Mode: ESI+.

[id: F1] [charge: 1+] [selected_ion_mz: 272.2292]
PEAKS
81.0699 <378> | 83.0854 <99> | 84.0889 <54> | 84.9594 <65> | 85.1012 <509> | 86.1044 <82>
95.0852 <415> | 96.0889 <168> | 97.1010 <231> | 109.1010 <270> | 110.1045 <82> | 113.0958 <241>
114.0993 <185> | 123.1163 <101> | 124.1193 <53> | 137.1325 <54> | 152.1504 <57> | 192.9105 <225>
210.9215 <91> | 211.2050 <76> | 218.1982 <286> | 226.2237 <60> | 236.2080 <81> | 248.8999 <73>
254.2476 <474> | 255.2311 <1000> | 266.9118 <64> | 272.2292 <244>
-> Tentative composition C16H31O3+. What was isolated is the M+1 isotope of that ion. Retention 5.2 min.

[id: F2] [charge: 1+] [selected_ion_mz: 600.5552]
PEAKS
81.0698 <91> = C6H9+ | 83.0855 <155> = C6H11+ | 85.1009 <83> = C6H13+ | 95.0854 <186> = C7H11+ | 97.1011 <212> = C7H13+ | 109.1008 <167> = C8H13+
111.0803 <44> = C7H11O+ | 121.1009 <208> = C9H13+ | 123.1166 <155> = C9H15+ | 125.0959 <58> = C8H13O+ | 135.1168 <159> = C10H15+ | 139.1112 <55> = C9H15O+
149.1321 <167> = C11H17+ | 153.1275 <55> = C10H17O+ | 163.1485 <87> = C12H19+ | 167.1437 <46> = C11H19O+ | 171.1376 <58> = C10H19O2+ | 181.1581 <47> = C12H21O+
199.1691 <78> = C12H23O2+ | 213.1845 <45> = C13H25O2+ | 219.2105 <328> = C16H27+ | 237.2213 <832> = C16H29O+ | 247.2431 <266> | 255.2314 <1000> = C16H31O2+
265.2519 <807> = C18H33O+ | 283.2629 <621> = C18H35O2+ | 501.4659 <306> = C34H61O2+ | 519.4747 <90> = C34H63O3+
-> [M+NH4]+ of C36H70O5; a weak lead is 12-(7-hydroxyoctadecanoyloxy)octadecanoic acid, CCCCCCCCCCCC(O)CCCCCC(=O)OC(CCCCCC)CCCCCCCCCCC(=O)O or something close to it. Likely class: Fatty Acyls. Confidence 0.50. Retention 7.8 min.
Candidates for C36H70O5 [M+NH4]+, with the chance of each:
  12-(12-hydroxyoctadecanoyloxy)octadecanoic acid, CCCCCCC(O)CCCCCCCCCCC(=O)OC(CCCCCC)CCCCCCCCCCC(=O)O, p=0.06
  12-(7-hydroxyoctadecanoyloxy)octadecanoic acid, CCCCCCCCCCCC(O)CCCCCC(=O)OC(CCCCCC)CCCCCCCCCCC(=O)O, p=0.05
  none of these, p=0.89

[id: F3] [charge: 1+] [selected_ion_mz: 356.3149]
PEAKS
92.0705 <171> = C3H10NO2+ | 133.0646 <65> = C9H9O+ | 145.1009 <91> = C11H13+ | 189.1271 <99> = C13H17O+ | 252.2682 <64> = C17H34N+ | 264.2679 <1000> = C18H34N+
338.3046 <99> = C21H40NO2+
-> Tentatively the lipid Cer 21:1;O2 (C21H41NO3, [M+H]+). Confidence 0.56. Retention 5.8 min.

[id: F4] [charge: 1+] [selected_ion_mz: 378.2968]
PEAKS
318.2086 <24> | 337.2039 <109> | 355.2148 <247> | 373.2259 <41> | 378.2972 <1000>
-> The ion is C21H41NNaO3+. This ion alone may not settle the call. Retention 5.8 min.

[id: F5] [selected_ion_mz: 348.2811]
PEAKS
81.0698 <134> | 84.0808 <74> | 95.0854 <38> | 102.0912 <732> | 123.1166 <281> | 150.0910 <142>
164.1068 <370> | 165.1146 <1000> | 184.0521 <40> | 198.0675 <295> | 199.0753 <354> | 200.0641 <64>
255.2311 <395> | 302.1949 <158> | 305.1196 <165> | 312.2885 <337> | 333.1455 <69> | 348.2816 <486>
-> Fragments with one fitting formula: 123.1166 C9H15+, 102.0912 C5H12NO+, 84.0808 C5H10N+, 81.0698 C6H9+. Retention 5.3 min.

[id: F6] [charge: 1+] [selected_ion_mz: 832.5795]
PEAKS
79.0543 <34> | 81.0699 <59> = C6H9+ | 83.0854 <33> | 85.1011 <53> = C6H13+ | 86.0964 <590> = C5H12N+ | 89.0596 <122>
91.0541 <69> = C7H7+ | 93.0697 <30> | 95.0854 <84> = C7H11+ | 97.1011 <33> | 105.0697 <37> | 119.0852 <44> = C9H11+
133.0858 <46> | 133.1006 <34> | 146.9815 <990> = C2H5NaO4P+ | 341.3044 <77> = C21H41O3+ | 489.2363 <44> = C25H39NaO6P+ | 627.5333 <70>
649.5154 <1000> | 773.5084 <466> = C43H75NaO8P+ | 832.5814 <365> = C46H84NNaO8P+ (precursor)
-> Ion C46H84NNaO8P+, likely [M+Na]+ of C46H84NO8P; structure open. Likely class: Glycerophospholipids. Confidence 0.82. Retention 6.8 min.

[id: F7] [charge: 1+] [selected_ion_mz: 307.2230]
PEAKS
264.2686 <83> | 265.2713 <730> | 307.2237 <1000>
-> The ion is C17H32NaO3+. This ion alone may not settle the call. Retention 5.5 min.

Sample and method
Sample origin: Homo sapiens
Acquired on: Q Exactive
Preparation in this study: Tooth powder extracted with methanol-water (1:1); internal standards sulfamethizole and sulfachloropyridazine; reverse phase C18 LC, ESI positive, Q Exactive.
Extract: methanol-water (1:1)
Material: tooth powder
Clinical group: no disease reported
Method: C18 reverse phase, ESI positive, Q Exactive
Project: phase2 1000 teeth
